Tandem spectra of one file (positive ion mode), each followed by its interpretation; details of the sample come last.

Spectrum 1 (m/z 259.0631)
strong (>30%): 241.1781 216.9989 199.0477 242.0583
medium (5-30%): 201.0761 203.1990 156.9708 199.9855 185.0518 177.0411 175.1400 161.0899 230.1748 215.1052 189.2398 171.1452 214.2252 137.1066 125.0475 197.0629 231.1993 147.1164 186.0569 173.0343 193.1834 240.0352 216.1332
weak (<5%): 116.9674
Not annotated. Observed at 76.3 min.

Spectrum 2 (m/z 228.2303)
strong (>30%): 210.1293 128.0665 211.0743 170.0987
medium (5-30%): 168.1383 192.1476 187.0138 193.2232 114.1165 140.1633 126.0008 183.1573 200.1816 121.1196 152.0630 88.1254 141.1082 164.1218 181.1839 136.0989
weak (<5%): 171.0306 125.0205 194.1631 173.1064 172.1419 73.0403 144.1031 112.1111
Tentative composition C14H30NO+. Some main peaks are unassigned, so the spectrum may be mixed. Observed at 75.8 min.

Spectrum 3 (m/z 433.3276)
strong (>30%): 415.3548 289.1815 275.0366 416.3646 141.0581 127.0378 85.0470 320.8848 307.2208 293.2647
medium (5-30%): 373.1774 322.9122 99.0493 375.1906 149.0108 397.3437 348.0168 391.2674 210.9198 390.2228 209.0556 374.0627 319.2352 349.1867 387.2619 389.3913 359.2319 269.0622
Tentative composition C27H45O4+. Some main peaks are unassigned, so the spectrum may be mixed. Observed at 76.2 min.

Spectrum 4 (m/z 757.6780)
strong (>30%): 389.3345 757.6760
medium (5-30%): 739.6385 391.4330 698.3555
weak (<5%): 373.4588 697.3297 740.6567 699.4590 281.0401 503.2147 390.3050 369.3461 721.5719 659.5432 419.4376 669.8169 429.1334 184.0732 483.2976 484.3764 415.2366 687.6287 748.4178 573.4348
Tentative composition C51H90NaO2+. A better scan would help confirm this. Some main peaks are unassigned, so the spectrum may be mixed. Observed at 75.9 min.

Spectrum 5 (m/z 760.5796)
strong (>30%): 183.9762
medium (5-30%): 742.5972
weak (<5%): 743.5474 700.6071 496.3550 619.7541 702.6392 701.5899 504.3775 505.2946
Tentative composition C42H83NO8P+. A better scan would help confirm this. (p = 0.89). Observed at 76.3 min.

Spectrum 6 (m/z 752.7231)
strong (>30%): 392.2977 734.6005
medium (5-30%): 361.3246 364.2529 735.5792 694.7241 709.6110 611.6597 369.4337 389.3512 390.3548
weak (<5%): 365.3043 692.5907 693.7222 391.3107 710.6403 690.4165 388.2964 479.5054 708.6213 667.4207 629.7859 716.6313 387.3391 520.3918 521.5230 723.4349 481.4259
Ion formula C51H94NO2+; adduct and structure open. A better scan would help confirm this. Observed at 75.7 min.

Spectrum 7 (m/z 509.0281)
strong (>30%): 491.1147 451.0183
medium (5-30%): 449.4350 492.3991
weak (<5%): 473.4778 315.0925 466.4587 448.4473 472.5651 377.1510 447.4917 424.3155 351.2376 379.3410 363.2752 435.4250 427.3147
Reads as inorganic or metal-containing ion. A better scan would help confirm this. (p = 0.78). Observed at 76.2 min.

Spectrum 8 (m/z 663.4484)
strong (>30%): 495.2635 [C30H40O4P+] 551.3255 [C34H48O4P+]
medium (5-30%): 607.3879 [C38H56O4P+ loss of C4H8] 439.2013 [C26H32O4P+]
weak (<5%): 663.4485 [C42H64O4P+ precursor]
[M+H]+ of C42H63O4P; best candidate, uncertain: Tris(2,4-di-tert-butylphenyl)phosphate, CC(C)(C)c1ccc(OP(=O)(Oc2ccc(C(C)(C)C)cc2C(C)(C)C)Oc2ccc(C(C)(C)C)cc2C(C)(C)C)c(C(C)(C)C)c1. Likely class: Organic phosphoric acids and derivatives. (p = 0.54). Observed at 76.0 min.
Candidates for C42H63O4P [M+H]+, with the chance of each: 54% Tris(2,4-di-tert-butylphenyl)phosphate, CC(C)(C)c1ccc(OP(=O)(Oc2ccc(C(C)(C)C)cc2C(C)(C)C)Oc2ccc(C(C)(C)C)cc2C(C)(C)C)c(C(C)(C)C)c1; 4% tris(3,5-ditert-butylphenyl) phosphate, CC(C)(C)c1cc(OP(=O)(Oc2cc(C(C)(C)C)cc(C(C)(C)C)c2)Oc2cc(C(C)(C)C)cc(C(C)(C)C)c2)cc(C(C)(C)C)c1; 42% something else

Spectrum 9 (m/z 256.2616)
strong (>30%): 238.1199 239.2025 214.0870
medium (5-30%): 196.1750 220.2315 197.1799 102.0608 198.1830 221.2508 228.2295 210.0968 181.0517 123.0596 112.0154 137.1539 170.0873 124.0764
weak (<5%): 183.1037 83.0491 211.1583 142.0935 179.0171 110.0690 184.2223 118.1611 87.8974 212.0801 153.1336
Tentative composition C16H34NO+. Some main peaks are unassigned, so the spectrum may be mixed. Observed at 76.6 min.

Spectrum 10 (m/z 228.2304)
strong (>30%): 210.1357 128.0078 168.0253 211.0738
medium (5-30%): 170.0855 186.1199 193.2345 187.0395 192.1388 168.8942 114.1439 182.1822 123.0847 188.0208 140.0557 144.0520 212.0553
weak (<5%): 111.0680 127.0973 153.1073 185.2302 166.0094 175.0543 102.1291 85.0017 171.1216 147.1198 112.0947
Tentative composition C14H30NO+. A better scan would help confirm this. Some main peaks are unassigned, so the spectrum may be mixed. Observed at 76.8 min.

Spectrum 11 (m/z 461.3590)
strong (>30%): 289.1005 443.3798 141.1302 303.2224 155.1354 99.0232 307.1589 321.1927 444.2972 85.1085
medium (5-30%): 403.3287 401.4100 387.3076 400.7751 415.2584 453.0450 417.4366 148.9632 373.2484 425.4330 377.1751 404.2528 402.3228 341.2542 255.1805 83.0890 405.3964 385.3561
Tentative composition C29H49O4+. A better scan would help confirm this. Some main peaks are unassigned, so the spectrum may be mixed. Observed at 76.3 min.

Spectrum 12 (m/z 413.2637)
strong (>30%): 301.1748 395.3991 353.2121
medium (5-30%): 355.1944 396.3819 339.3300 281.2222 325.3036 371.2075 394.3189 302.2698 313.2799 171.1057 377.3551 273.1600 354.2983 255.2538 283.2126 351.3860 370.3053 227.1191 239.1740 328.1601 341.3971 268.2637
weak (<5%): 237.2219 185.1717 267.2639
Tentative composition C24H38NaO4+. Observed at 77.0 min.

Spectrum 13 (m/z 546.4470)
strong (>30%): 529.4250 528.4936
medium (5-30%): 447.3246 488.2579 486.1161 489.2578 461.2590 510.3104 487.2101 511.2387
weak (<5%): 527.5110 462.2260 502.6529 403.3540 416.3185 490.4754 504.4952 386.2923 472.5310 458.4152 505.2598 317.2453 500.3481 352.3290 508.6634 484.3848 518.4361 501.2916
Tentative composition C34H60NO4+. Observed at 76.7 min.

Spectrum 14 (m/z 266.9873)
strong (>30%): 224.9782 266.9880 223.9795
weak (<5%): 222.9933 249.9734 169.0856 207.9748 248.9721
Reads as inorganic or metal-containing ion. (p = 0.80). Observed at 76.0 min.

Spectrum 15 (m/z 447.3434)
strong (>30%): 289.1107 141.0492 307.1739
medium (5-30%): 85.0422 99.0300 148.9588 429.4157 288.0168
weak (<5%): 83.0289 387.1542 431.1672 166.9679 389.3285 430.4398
Tentative composition C28H47O4+. A better scan would help confirm this. Some main peaks are unassigned, so the spectrum may be mixed. Observed at 76.4 min.

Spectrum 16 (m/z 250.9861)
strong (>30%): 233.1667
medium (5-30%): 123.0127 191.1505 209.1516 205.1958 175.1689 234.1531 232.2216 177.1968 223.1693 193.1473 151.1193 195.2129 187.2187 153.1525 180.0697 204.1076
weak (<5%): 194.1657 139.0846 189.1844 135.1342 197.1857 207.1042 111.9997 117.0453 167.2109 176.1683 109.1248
Reads as inorganic or metal-containing ion. A better scan would help confirm this. (p = 0.78). Observed at 76.3 min.

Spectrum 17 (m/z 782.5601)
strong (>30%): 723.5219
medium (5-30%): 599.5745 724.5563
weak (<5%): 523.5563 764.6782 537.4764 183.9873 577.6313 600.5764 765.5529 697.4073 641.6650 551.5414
Ion formula C42H82NNaO8P+; adduct and structure open. Another ion of the same compound would help confirm this. Observed at 76.5 min.

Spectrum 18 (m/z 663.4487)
strong (>30%): 495.2638 [C30H40O4P+] 551.3257 [C34H48O4P+]
medium (5-30%): 607.3881 [C38H56O4P+ loss of C4H8] 439.2016 [C26H32O4P+]
weak (<5%): 663.4481 [C42H64O4P+ precursor]
[M+H]+ of C42H63O4P; best candidate, uncertain: Tris(2,4-di-tert-butylphenyl)phosphate, CC(C)(C)c1ccc(OP(=O)(Oc2ccc(C(C)(C)C)cc2C(C)(C)C)Oc2ccc(C(C)(C)C)cc2C(C)(C)C)c(C(C)(C)C)c1. Likely class: Organic phosphoric acids and derivatives. (p = 0.54). Observed at 77.0 min.
Candidates for C42H63O4P [M+H]+, with the chance of each: 54% Tris(2,4-di-tert-butylphenyl)phosphate, CC(C)(C)c1ccc(OP(=O)(Oc2ccc(C(C)(C)C)cc2C(C)(C)C)Oc2ccc(C(C)(C)C)cc2C(C)(C)C)c(C(C)(C)C)c1; 4% tris(3,5-ditert-butylphenyl) phosphate, CC(C)(C)c1cc(OP(=O)(Oc2cc(C(C)(C)C)cc(C(C)(C)C)c2)Oc2cc(C(C)(C)C)cc(C(C)(C)C)c2)cc(C(C)(C)C)c1; 42% something else

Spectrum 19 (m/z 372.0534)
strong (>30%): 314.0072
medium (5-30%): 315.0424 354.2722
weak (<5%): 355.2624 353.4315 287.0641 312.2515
Reads as inorganic or metal-containing ion. A better scan would help confirm this. (p = 0.78). Observed at 76.9 min.

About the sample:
Organism: Homo sapiens
Acquired on: LTQ Orbitrap Velos
Material: Calu-3 2B4 cells
Time: 3 hours
Treatment: icMERS-CoV infection
Method: lipidomics, positive mode
Title: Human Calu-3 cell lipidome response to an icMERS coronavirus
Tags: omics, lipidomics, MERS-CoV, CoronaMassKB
